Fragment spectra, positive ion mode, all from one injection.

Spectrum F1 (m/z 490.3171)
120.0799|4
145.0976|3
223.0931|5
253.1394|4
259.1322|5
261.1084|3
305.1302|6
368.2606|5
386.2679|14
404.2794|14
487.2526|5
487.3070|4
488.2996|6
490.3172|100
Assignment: Ion formula probably C28H44NO6+. This scan alone may not settle the call. (p = 0.71). Eluted at 286 s.
Annotated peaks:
- m/z 120.0799 C8H10N+
- m/z 259.1322 C16H19O3+
- m/z 368.2606 C24H34NO2+ (C4H10O4 lost)
- m/z 386.2679 C24H36NO3+ (C4H8O3 lost)
- m/z 404.2794 C24H38NO4+ (C4H6O2 lost)
- m/z 490.3172 C28H44NO6+ precursor

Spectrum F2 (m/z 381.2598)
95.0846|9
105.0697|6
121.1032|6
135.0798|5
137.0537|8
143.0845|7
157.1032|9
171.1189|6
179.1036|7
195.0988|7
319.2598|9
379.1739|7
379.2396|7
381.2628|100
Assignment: Tentatively C=C1C(O)CC(=CC=C2CCCC3(C)C2CCC3C(C)CC(F)F)CC1O (C23H34F2O2, [M+H]+). This scan alone may not settle the call. (p = 0.60). Eluted at 303 s.
Candidates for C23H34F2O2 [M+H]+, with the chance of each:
- C=C1C(O)CC(=CC=C2CCCC3(C)C2CCC3C(C)CC(F)F)CC1O 0.60
- other 0.40
Annotated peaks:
- m/z 95.0846 C7H11+
- m/z 121.1032 C6H14FO+
- m/z 135.0798 C9H11O+
- m/z 143.0845 C11H11+
- m/z 157.1032 C9H14FO+
- m/z 171.1189 C10H16FO+
- m/z 195.0988 C12H13F2+ (C11H22O2 lost)
- m/z 381.2628 C23H35F2O2+ precursor

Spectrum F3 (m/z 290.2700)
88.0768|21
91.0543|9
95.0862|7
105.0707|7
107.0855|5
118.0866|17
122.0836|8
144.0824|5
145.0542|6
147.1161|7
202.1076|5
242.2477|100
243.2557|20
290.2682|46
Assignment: C16H36NO3+; most likely C16H35NO3 as [M+H]+. No structure assigned. Class: Organonitrogen compounds. (p = 0.78). Eluted at 320 s.
Candidates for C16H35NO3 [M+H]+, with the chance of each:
- N,N-bis(2-hydroxyethyl)dodecan-1-amine oxide, CCCCCCCCCCCC[N+]([O-])(CCO)CCO 0.46
- other 0.54
Annotated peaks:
- m/z 88.0768 C4H10NO+
- m/z 91.0543 C7H7+ (C9H29NO3 lost)
- m/z 95.0862 C7H11+ (C9H25NO3 lost)
- m/z 105.0707 C8H9+ (C8H27NO3 lost)
- m/z 107.0855 C8H11+ (C8H25NO3 lost)
- m/z 118.0866 C5H12NO2+ (C11H24O lost)
- m/z 147.1161 C11H15+ (C5H21NO3 lost)
- m/z 242.2477 C15H32NO+ (CH4O2 lost)
- m/z 290.2682 C16H36NO3+ precursor

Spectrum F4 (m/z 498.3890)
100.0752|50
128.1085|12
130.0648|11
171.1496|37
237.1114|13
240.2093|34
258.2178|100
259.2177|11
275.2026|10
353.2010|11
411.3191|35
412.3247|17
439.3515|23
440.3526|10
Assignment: Ion formula probably C27H52N3O5+. (p = 0.82). Eluted at 309 s.
Annotated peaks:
- m/z 100.0752 C5H10NO+
- m/z 130.0648 C9H8N+
- m/z 171.1496 C9H19N2O+
- m/z 237.1114 C13H17O4+
- m/z 258.2178 C13H28N3O2+
- m/z 259.2177 C17H27N2+
- m/z 411.3191 C23H43N2O4+ (C4H9NO lost)
- m/z 439.3515 C25H47N2O4+ (C2H5NO lost)

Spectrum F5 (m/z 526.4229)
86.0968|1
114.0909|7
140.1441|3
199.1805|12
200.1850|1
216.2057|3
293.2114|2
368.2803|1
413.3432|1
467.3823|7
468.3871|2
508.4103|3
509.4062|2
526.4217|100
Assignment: Ion formula probably C29H56N3O5+. This scan alone may not settle the call. (p = 0.59). Eluted at 285 s.
Annotated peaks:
- m/z 86.0968 C5H12N+
- m/z 114.0909 C6H12NO+
- m/z 140.1441 C9H18N+
- m/z 199.1805 C11H23N2O+
- m/z 216.2057 C11H26N3O+
- m/z 293.2114 C18H29O3+
- m/z 368.2803 C21H38NO4+ (C8H18N2O lost)
- m/z 413.3432 C28H45O2+ (CH11N3O3 lost)
- m/z 467.3823 C27H51N2O4+ (C2H5NO lost)
- m/z 508.4103 C29H54N3O4+ (H2O lost)
- m/z 526.4217 C29H56N3O5+ precursor

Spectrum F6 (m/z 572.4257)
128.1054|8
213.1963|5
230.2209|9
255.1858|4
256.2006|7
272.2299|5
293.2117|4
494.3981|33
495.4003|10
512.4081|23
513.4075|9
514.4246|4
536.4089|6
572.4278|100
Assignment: No formula scored well. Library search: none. Eluted at 275 s.

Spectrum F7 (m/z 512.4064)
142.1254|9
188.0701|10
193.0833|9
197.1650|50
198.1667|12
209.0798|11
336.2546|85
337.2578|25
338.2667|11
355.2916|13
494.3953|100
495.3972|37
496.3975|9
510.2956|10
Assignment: Losses from the precursor: H2O to 494.3953. No formula scored well. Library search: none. Eluted at 285 s.

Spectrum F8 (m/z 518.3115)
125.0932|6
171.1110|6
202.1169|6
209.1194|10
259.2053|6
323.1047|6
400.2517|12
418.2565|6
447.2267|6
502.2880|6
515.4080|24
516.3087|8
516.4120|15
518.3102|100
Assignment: No formula scored well. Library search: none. Eluted at 275 s.

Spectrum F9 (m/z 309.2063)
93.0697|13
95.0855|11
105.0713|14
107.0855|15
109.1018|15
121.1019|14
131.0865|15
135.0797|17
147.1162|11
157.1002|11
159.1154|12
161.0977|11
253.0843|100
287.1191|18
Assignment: The ion is C18H29O4+. Eluted at 280 s.

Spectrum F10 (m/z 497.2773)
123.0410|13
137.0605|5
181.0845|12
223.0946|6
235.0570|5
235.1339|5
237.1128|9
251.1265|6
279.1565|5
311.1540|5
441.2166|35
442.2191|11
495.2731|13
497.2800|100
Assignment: Tentatively Cc1c(C)c(S(=O)(=O)NC(N)=NCCCC(N)C(=O)OC(C)(C)C)c(C)c2c1OC(C)(C)CC2 (C24H40N4O5S, [M+H]+). This scan alone may not settle the call. (p = 0.52). Eluted at 480 s.
Candidates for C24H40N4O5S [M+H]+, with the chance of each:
- Cc1c(C)c(S(=O)(=O)NC(N)=NCCCC(N)C(=O)OC(C)(C)C)c(C)c2c1OC(C)(C)CC2 0.52
- other 0.48
Annotated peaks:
- m/z 123.0410 C2H7N2O4+
- m/z 137.0605 C8H9O2+
- m/z 235.0570 C16H11S+
- m/z 235.1339 C14H19O3+
- m/z 311.1540 C14H23N4O2S+ (C10H18O3 lost)
- m/z 441.2166 C20H33N4O5S+ (C4H8 lost)

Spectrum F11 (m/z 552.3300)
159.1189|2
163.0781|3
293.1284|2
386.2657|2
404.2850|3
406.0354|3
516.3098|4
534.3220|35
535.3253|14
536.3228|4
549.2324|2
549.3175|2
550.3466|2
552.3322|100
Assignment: Ion formula probably C31H47NNaO6+. This scan alone may not settle the call. (p = 0.75). Eluted at 310 s.
Annotated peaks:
- m/z 386.2657 C22H37NNaO3+ (C9H10O3 lost)
- m/z 534.3220 C31H45NNaO5+ (H2O lost)
- m/z 552.3322 C31H47NNaO6+ precursor

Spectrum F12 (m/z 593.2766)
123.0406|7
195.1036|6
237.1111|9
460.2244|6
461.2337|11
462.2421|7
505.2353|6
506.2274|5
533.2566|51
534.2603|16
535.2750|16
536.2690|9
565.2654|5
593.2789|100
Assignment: Losses from the precursor: C2H4O2 to 533.2566, C5H8O4 to 461.2337. No formula scored well. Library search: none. Eluted at 492 s.

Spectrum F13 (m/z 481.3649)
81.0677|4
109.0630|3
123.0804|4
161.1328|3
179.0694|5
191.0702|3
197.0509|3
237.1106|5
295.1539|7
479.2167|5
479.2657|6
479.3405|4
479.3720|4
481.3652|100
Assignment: Ion formula probably C30H50NaO3+. Another ion of the same compound would help confirm this. Eluted at 444 s.

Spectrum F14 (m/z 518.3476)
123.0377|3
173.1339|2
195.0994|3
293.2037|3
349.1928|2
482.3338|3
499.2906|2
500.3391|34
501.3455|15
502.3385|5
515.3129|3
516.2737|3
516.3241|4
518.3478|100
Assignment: Ion formula probably C30H48NO6+. This scan alone may not settle the call. (p = 0.74). Eluted at 309 s.
Annotated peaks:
- m/z 173.1339 C13H17+
- m/z 500.3391 C30H46NO5+ (H2O lost)
- m/z 518.3478 C30H48NO6+ precursor

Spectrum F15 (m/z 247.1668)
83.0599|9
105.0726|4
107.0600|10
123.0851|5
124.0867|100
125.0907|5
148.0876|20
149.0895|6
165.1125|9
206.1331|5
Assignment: Ion formula probably C12H19N6+. (p = 0.74). Eluted at 483 s.
Annotated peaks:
- m/z 83.0599 C4H7N2+ (C8H12N4 lost)
- m/z 107.0600 C6H7N2+ (C6H12N4 lost)
- m/z 124.0867 C6H10N3+ (C6H9N3 lost)
- m/z 148.0876 C8H10N3+ (C4H9N3 lost)
- m/z 165.1125 C8H13N4+ (C4H6N2 lost)

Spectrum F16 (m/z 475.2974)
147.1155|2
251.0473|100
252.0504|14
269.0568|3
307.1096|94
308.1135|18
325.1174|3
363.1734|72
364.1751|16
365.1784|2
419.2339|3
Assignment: C28H44O4P+; most likely C28H43O4P as [M+H]+. No structure assigned. Class: Organic phosphoric acids and derivatives. (p = 0.90). Eluted at 480 s.
Candidates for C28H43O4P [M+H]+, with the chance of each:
- bis(2,4-ditert-butylphenyl) hydrogen phosphate, CC(C)(C)c1ccc(OP(=O)(O)Oc2ccc(C(C)(C)C)cc2C(C)(C)C)c(C(C)(C)C)c1 0.30
- bis(2,6-ditert-butylphenyl) hydrogen phosphate, CC(C)(C)c1cccc(C(C)(C)C)c1OP(=O)(O)Oc1c(C(C)(C)C)cccc1C(C)(C)C 0.07
- CC(C)(C)CC(C)(C)c1ccc(OP(=O)(O)Oc2ccc(C(C)(C)CC(C)(C)C)cc2)cc1 0.04
- bis(3,5-ditert-butylphenyl) hydrogen phosphate, CC(C)(C)c1cc(OP(=O)(O)Oc2cc(C(C)(C)C)cc(C(C)(C)C)c2)cc(C(C)(C)C)c1 0.03
- other 0.56
Annotated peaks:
- m/z 307.1096 C16H20O4P+ (C12H24 lost)
- m/z 363.1734 C20H28O4P+ (C8H16 lost)

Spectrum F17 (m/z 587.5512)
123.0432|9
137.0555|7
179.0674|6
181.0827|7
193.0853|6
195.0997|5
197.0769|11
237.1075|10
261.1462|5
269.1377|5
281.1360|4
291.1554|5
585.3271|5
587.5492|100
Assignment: Ion formula probably C36H72N2NaO2+. Another ion of the same compound would help confirm this. Eluted at 539 s.

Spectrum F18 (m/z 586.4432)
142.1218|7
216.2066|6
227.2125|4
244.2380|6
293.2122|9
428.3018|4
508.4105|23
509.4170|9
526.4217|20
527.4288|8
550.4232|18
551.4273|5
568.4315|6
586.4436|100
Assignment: Ion formula probably C31H60N3O7+. (p = 0.54). Eluted at 281 s.
Annotated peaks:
- m/z 142.1218 C8H16NO+
- m/z 216.2066 C11H26N3O+
- m/z 227.2125 C13H27N2O+
- m/z 244.2380 C13H30N3O+
- m/z 293.2122 C18H29O3+
- m/z 428.3018 C23H42NO6+ (C8H18N2O lost)
- m/z 508.4105 C29H54N3O4+ (C2H6O3 lost)
- m/z 526.4217 C29H56N3O5+ (C2H4O2 lost)
- m/z 550.4232 C31H56N3O5+ (2 H2O lost)
- m/z 568.4315 C31H58N3O6+ (H2O lost)
- m/z 586.4436 C31H60N3O7+ precursor

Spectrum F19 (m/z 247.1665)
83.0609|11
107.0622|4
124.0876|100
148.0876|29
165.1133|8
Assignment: Ion formula probably C12H19N6+. (p = 0.74). Eluted at 515 s.
Annotated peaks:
- m/z 83.0609 C4H7N2+ (C8H12N4 lost)
- m/z 124.0876 C6H10N3+ (C6H9N3 lost)
- m/z 148.0876 C8H10N3+ (C4H9N3 lost)
- m/z 165.1133 C8H13N4+ (C4H6N2 lost)

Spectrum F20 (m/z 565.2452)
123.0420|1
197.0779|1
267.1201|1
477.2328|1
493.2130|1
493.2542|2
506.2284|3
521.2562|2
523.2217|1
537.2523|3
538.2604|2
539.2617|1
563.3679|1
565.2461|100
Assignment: Ion formula probably C33H33N4O5+. Class: Tetrapyrroles and derivatives. This scan alone may not settle the call. (p = 0.78). Eluted at 419 s.
Annotated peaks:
- m/z 493.2130 C31H29N2O4+ (C2H4N2O lost)
- m/z 521.2562 C32H33N4O3+ (CO2 lost)
- m/z 523.2217 C32H31N2O5+ (CH2N2 lost)
- m/z 537.2523 C32H33N4O4+ (CO lost)
- m/z 565.2461 C33H33N4O5+ precursor

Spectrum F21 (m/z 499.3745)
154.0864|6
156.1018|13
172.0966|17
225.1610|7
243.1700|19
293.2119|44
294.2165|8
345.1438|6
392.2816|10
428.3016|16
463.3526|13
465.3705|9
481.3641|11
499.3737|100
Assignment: Ion formula probably C27H51N2O6+. (p = 0.76). Eluted at 272 s.
Annotated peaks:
- m/z 154.0864 C8H12NO2+
- m/z 156.1018 C8H14NO2+
- m/z 172.0966 C8H14NO3+
- m/z 225.1610 C12H21N2O2+
- m/z 243.1700 C12H23N2O3+
- m/z 293.2119 C18H29O3+
- m/z 428.3016 C23H42NO6+ (C4H9N lost)
- m/z 463.3526 C27H47N2O4+ (2 H2O lost)
- m/z 481.3641 C27H49N2O5+ (H2O lost)
- m/z 499.3737 C27H51N2O6+ precursor

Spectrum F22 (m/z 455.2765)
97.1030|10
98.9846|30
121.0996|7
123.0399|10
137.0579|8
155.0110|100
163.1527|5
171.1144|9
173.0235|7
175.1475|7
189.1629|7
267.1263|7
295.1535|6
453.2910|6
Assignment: Ion formula probably C21H44O8P+. Class: Glycerophospholipids. This scan alone may not settle the call. (p = 0.73). Eluted at 392 s.
Annotated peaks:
- m/z 98.9846 H4O4P+
- m/z 155.0110 C3H8O5P+
- m/z 175.1475 C13H19+
- m/z 189.1629 C14H21+

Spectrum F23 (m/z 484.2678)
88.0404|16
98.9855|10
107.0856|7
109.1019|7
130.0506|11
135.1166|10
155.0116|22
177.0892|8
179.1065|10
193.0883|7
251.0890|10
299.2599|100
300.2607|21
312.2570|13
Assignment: A weak lead: LPS 15:0, C21H42NO9P, [M+H]+. (p = 0.63). Eluted at 360 s.
Annotated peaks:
- m/z 88.0404 C3H6NO2+
- m/z 98.9855 H4O4P+
- m/z 107.0856 C8H11+
- m/z 109.1019 C8H13+
- m/z 130.0506 C5H8NO3+
- m/z 135.1166 C10H15+
- m/z 179.1065 C11H15O2+
- m/z 299.2599 C18H35O3+ (C3H8NO6P lost)

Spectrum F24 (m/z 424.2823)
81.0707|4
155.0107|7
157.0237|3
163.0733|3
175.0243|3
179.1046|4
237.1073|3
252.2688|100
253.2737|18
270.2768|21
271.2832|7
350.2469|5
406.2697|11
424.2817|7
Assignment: C20H43NO6P+; most likely C20H42NO6P as [M+H]+. No structure assigned. Class: Glycerophospholipids. (p = 0.88). Eluted at 375 s.
Annotated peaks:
- m/z 81.0707 C6H9+
- m/z 155.0107 C3H8O5P+
- m/z 252.2688 C17H34N+ (C3H9O6P lost)
- m/z 350.2469 C17H37NO4P+ (C3H6O2 lost)
- m/z 406.2697 C20H41NO5P+ (H2O lost)
- m/z 424.2817 C20H43NO6P+ precursor

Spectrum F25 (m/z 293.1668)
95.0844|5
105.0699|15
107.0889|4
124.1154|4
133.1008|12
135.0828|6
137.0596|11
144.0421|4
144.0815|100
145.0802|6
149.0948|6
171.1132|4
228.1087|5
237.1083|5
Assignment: Low-mass fragments fit 144.0815 C10H10N+, 133.1008 C10H13+, 105.0699 C8H9+. No formula scored well. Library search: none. Eluted at 314 s.

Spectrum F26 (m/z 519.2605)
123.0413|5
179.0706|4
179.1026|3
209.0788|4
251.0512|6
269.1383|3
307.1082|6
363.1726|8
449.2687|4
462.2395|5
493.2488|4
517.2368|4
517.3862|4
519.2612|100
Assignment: Ion formula probably C24H40N4NaO5S+. Another ion of the same compound would help confirm this. (p = 0.66). Eluted at 481 s.
Annotated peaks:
- m/z 179.0706 C10H11O3+
- m/z 179.1026 C6H15N2O4+
- m/z 519.2612 C24H40N4NaO5S+ precursor

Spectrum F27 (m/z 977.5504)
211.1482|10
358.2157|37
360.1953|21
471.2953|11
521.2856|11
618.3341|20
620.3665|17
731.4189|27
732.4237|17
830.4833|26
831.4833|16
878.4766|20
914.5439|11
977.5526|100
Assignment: [M+H]+ of C51H76N8O9S; a weak lead is Cyclolinopeptide E, CCC(C)C1NC(=O)C(Cc2ccccc2)NC(=O)C(C(C)CC)NC(=O)C2CCCN2C(=O)C(Cc2ccccc2)NC(=O)C(C(C)C)NC(=O)C(C(C)CC)NC(=O)C(CC[S+](C)[O-])NC1=O or something close to it. Class: Carboxylic acids and derivatives. (p = 0.52). Eluted at 374 s.
Candidates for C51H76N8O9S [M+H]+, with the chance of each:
- CCC(C)C1N=C(O)C(Cc2ccccc2)N=C(O)C(CC(C)C)N=C(O)C2CCCN2C(=O)C(Cc2ccccc2)N=C(O)C(C(C)C)N=C(O)C(CC(C)C)N=C(O)C(CC[S+](C)[O-])N=C1O 0.30
- Cyclolinopeptide E, CCC(C)C1NC(=O)C(Cc2ccccc2)NC(=O)C(C(C)CC)NC(=O)C2CCCN2C(=O)C(Cc2ccccc2)NC(=O)C(C(C)C)NC(=O)C(C(C)CC)NC(=O)C(CC[S+](C)[O-])NC1=O 0.10
- other 0.60
Annotated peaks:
- m/z 211.1482 C16H19+
- m/z 878.4766 C47H68N5O9S+ (C4H9N3 lost)
- m/z 977.5526 C51H77N8O9S+ precursor

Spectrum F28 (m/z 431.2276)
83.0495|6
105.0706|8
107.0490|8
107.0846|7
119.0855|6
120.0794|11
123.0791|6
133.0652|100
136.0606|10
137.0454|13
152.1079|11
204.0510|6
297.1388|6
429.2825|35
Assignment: Low-mass fragments fit 152.1079 C9H14NO+, 119.0855 C9H11+, 105.0706 C8H9+. No formula scored well. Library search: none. Eluted at 332 s.

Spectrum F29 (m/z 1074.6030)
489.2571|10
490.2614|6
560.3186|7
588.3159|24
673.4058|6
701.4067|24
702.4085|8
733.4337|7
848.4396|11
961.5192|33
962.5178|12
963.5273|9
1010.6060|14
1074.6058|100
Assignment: [M+H]+ of C56H83N9O10S; a weak lead is CCC(C)C1N=C(O)C(CC(C)C)N=C(O)C(CC[S+](C)[O-])N=C(O)C(C(C)CC)N=C(O)C(C(C)C)N=C(O)C(Cc2ccccc2)N=C(O)C(Cc2ccccc2)N=C(O)C2CCCN2C(=O)C2CCCN2C1=O or something close to it. Class: Carboxylic acids and derivatives. This scan alone may not settle the call. (p = 0.51). Eluted at 359 s.
Candidates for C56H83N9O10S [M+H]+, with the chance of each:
- CCC(C)C1N=C(O)C(CC(C)C)N=C(O)C(CC[S+](C)[O-])N=C(O)C(C(C)CC)N=C(O)C(C(C)C)N=C(O)C(Cc2ccccc2)N=C(O)C(Cc2ccccc2)N=C(O)C2CCCN2C(=O)C2CCCN2C1=O 0.35
- Cyclolinopeptide C, CCC(C)C1NC(=O)C(CC[S+](C)[O-])NC(=O)C(C(C)CC)NC(=O)C(C(C)C)NC(=O)C(Cc2ccccc2)NC(=O)C(Cc2ccccc2)NC(=O)C2CCCN2C(=O)C2CCCN2C(=O)C(C(C)CC)NC1=O 0.11
- other 0.54

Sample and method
Organism or sample type: Ceratotherium simum simum
MS platform: maXis
Preparation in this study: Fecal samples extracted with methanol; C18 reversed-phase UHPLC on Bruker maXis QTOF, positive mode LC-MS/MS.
Extract: methanol
Material: feces
Method: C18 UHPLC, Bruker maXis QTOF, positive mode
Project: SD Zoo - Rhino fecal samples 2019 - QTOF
Keywords: rhino, transition, fecal metabolome
Accession: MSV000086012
